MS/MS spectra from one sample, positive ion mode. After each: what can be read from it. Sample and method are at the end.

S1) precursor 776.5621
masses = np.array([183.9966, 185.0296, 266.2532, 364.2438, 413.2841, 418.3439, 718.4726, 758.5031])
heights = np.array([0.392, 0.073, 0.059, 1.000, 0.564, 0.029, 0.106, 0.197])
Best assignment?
Ion formula C45H79NO7P+; adduct and structure open. A better scan would help confirm this. tR 1262 s.

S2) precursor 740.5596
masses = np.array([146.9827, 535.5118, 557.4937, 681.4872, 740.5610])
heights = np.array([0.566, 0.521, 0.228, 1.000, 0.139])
annotation = ["C2H5NaO4P+", "C35H67O3+", "", "C37H71NaO7P+ loss of C3H9N", "C40H80NNaO7P+ (precursor)"]
Annotation?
Tentatively the lipid PC O-32:1 (C40H80NO7P, [M+Na]+). tR 1201 s.

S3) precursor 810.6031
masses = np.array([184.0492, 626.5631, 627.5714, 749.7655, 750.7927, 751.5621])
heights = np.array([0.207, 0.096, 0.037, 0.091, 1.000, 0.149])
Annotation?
Tentative composition C46H85NO8P+. A better scan would help confirm this. Much of the strong signal is not assigned to this ion. tR 1251 s.

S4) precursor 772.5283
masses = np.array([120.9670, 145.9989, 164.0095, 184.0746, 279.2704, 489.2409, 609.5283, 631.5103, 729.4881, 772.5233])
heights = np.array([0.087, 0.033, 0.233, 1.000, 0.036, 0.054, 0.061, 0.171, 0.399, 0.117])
annotation = ["", "", "C2H8NNaO4P+", "", "", "C25H39NaO6P+", "C41H69O3+ loss of C2H7NNaO4P", "", "C41H71NaO7P+ loss of C2H5N", "C43H76NNaO7P+ (precursor)"]
What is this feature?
Tentative composition C43H76NNaO7P+. Likely class: Glycerophospholipids. tR 1228 s.

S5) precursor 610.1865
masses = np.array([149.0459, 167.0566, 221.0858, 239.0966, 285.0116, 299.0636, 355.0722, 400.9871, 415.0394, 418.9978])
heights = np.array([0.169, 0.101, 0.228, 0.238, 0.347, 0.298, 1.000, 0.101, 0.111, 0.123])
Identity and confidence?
Likely siloxane background ion. tR 1246 s.

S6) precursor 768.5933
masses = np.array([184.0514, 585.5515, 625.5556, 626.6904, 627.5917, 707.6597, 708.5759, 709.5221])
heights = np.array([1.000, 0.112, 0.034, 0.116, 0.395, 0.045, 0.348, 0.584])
annotation = ["", "C39H71NO2+•", "", "", "", "", "C42H79NO5P+ loss of C2H4O2", "C41H74O7P+ loss of C3H9N"]
Which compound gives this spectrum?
Tentative composition C44H83NO7P+. A better scan would help confirm this. tR 1209 s.

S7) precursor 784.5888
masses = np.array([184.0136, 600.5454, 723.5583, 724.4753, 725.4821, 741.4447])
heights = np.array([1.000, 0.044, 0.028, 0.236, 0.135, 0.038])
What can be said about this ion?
Tentative composition C44H83NO8P+. tR 1211 s.

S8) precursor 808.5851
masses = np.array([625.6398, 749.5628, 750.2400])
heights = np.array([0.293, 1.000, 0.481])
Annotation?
Tentative composition C44H84NNaO8P+. A better scan would help confirm this. tR 1255 s.

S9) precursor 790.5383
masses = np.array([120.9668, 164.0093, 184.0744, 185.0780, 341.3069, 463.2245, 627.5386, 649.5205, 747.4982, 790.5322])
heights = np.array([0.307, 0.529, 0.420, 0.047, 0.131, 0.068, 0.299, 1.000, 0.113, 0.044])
annotation = ["", "C2H8NNaO4P+", "", "", "C21H41O3+", "C23H37NaO6P+", "C41H71O4+ loss of C2H7NNaO4P", "", "C41H73NaO8P+ loss of C2H5N", "C43H78NNaO8P+ (precursor)"]
What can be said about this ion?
Tentative composition C43H78NNaO8P+. Likely class: Glycerophospholipids. A better scan would help confirm this. tR 1279 s.

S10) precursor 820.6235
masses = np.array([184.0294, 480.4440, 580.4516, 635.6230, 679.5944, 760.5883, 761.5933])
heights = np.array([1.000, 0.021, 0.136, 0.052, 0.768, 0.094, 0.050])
annotation = ["C8H9O3P+•", "", "C34H63NO4P+", "", "C45H77NO3+•", "", ""]
Annotation?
Ion C48H87NO7P+, likely [M+H]+ of C48H86NO7P; structure open. Likely class: Glycerophospholipids. A better scan would help confirm this. tR 1287 s.

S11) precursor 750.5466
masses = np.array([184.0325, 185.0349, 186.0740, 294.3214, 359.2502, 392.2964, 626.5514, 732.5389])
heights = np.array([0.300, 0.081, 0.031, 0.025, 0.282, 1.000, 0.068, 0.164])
annotation = ["", "", "", "", "", "C27H38NO+", "", "C43H75NO6P+ loss of H2O"]
Best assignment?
Probably PE 38:4, C43H78NO8P, as [M+H-H2O]+. A better scan would help confirm this. tR 1260 s.

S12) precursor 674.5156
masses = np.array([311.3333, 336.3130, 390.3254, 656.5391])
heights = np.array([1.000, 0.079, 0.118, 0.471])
annotation = ["C21H43O+", "", "", ""]
Which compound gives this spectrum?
Tentative composition C37H73NO7P+. Likely class: Glycerophospholipids. A better scan would help confirm this. tR 1212 s.

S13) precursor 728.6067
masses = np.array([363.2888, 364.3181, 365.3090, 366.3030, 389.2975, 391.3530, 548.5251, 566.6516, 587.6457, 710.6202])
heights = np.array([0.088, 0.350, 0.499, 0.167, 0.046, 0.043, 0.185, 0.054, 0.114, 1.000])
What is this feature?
Ion formula C42H82NO8+; adduct and structure open. A better scan would help confirm this. tR 1274 s.

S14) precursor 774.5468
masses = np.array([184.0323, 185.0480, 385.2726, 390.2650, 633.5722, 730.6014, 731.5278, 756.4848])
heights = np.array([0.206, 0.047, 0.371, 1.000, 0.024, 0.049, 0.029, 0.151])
annotation = ["", "", "C18H42O6P+", "C23H36NO4+", "", "", "", ""]
Best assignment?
Tentative composition C45H77NO7P+. tR 1208 s.

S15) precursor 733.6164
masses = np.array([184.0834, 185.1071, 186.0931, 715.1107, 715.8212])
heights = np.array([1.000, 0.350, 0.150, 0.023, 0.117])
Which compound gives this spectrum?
Tentative composition C41H84N2O6P+. The selected precursor is its M+2 isotope peak. tR 1236 s.

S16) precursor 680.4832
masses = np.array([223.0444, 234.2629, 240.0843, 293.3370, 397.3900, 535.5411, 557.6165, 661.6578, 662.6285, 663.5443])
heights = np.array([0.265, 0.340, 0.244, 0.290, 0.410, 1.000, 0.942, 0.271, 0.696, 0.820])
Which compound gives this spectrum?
Ion formula C42H67NO4P+; adduct and structure open. Another ion of the same compound would help confirm this. Much of the strong signal is not assigned to this ion. tR 1283 s.

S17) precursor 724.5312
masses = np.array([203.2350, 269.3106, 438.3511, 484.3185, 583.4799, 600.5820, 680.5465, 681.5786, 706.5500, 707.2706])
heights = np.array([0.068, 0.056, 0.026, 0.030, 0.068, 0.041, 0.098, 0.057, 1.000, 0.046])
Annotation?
Tentative composition C41H75NO7P+. A better scan would help confirm this. Much of the strong signal is not assigned to this ion. tR 1217 s.

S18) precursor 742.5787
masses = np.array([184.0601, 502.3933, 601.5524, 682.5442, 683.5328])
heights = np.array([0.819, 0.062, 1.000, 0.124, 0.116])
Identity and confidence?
Tentative composition C42H81NO7P+. A better scan would help confirm this. tR 1215 s.

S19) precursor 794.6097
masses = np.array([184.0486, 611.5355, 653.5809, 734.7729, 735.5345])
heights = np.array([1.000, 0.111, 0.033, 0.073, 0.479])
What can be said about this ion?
Tentative composition C46H85NO7P+. A better scan would help confirm this. tR 1215 s.

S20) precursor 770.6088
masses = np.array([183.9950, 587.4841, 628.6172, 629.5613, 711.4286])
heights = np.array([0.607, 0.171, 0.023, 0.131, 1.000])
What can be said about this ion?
Tentative composition C44H85NO7P+. Much of the strong signal is not assigned to this ion. tR 1259 s.

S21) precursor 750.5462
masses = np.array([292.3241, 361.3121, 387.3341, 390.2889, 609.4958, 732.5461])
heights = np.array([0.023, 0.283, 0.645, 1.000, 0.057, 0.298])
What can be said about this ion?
Ion formula C43H77NO7P+; adduct and structure open. A better scan would help confirm this. tR 1224 s.

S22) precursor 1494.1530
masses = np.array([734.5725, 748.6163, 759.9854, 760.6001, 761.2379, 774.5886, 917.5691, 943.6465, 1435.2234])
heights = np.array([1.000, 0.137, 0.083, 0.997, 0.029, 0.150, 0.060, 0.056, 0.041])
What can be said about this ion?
Tentative composition C80H164N2NaO16P2+. Another ion of the same compound would help confirm this. Much of the strong signal is not assigned to this ion. tR 1230 s.

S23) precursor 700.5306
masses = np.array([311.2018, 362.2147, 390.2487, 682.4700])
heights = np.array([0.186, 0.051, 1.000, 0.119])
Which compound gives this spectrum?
Ion formula C39H75NO7P+; adduct and structure open. A better scan would help confirm this. tR 1228 s.

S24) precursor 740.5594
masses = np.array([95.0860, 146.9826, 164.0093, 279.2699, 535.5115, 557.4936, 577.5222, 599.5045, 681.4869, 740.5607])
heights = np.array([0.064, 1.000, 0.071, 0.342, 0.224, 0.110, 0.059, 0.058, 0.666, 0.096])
annotation = ["C7H11+", "C2H5NaO4P+", "C2H8NNaO4P+", "C19H35O+", "C35H67O3+", "C35H66NaO3+ loss of C5H14NO4P", "", "", "C37H71NaO7P+ loss of C3H9N", "C40H80NNaO7P+ (precursor)"]
Annotation?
Ion C40H80NNaO7P+, likely [M+Na]+ of C40H80NO7P; structure open. Likely class: Glycerophospholipids. tR 1285 s.

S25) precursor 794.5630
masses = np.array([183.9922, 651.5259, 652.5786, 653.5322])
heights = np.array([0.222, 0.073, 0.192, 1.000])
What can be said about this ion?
Tentative composition C45H79NO8P+. The selected precursor is its M+2 isotope peak. tR 1250 s.

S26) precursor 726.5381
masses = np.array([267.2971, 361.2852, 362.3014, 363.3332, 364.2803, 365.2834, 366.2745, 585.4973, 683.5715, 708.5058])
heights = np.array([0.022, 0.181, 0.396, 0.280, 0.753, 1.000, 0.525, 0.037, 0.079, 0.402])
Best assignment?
Tentative composition C41H75NO7P+. The selected precursor is its M+2 isotope peak. tR 1222 s.

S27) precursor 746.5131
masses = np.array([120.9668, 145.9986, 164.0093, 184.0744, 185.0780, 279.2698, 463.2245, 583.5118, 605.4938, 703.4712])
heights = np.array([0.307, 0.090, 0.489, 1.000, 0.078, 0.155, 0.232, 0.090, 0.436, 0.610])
annotation = ["", "C2H6NNaO3P+", "C2H8NNaO4P+", "", "", "C19H35O+", "C23H37NaO6P+", "C39H67O3+ loss of C2H7NNaO4P", "C39H66NaO3+ loss of C2H8NO4P", "C39H69NaO7P+ loss of C2H5N"]
What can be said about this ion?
Tentative composition C41H74NNaO7P+. tR 1220 s.

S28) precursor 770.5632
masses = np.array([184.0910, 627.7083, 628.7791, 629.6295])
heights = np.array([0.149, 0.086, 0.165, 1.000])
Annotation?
Tentative composition C43H79NO8P+. The selected precursor is its M+2 isotope peak. tR 1275 s.

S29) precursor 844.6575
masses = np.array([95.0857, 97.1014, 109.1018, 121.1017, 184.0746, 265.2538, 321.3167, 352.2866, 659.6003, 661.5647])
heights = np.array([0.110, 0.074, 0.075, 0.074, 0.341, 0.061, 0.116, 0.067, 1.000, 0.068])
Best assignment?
Fragments with one fitting formula: 121.1017 C9H13+, 109.1018 C8H13+, 97.1014 C7H13+, 95.0857 C7H11+. tR 1258 s.

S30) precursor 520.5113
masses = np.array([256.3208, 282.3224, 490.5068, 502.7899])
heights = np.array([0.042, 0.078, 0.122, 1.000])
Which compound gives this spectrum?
Likely inorganic or metal-containing ion. tR 1257 s.

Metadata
Species: Homo sapiens
MS platform: LTQ Orbitrap Velos
Treatment: viral protein orf7a plasmid
Time: 48 h
Strain: HEK293T
Material: cells
Title: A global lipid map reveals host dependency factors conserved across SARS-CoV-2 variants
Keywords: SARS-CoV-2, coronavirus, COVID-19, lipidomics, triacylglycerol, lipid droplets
